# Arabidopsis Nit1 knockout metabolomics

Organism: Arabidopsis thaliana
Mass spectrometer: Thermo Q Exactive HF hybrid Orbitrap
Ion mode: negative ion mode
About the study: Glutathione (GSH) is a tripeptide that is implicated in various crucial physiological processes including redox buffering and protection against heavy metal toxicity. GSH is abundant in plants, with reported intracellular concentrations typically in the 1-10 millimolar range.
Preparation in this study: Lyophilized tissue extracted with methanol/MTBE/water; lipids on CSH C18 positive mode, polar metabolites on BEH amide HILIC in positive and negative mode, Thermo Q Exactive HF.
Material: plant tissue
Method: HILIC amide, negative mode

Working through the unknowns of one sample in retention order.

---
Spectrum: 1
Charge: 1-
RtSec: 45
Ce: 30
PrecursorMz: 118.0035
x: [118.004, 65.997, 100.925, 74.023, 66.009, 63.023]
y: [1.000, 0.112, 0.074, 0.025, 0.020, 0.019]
By mass alone: 63.023 C5H3-.

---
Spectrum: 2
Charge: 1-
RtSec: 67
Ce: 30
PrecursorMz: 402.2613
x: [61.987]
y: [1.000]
Candidate ion formulas, none certain: C19H36N3O6- 0.27.

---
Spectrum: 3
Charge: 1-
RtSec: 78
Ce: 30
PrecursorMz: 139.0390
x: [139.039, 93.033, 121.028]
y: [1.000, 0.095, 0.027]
The ion is C7H7O3-. This scan alone may not settle the call.
Assigned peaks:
139.039 = C7H7O3- (precursor)
121.028 = C7H5O2- (H2O lost)
93.033 = C6H5O- (CH2O2 lost)
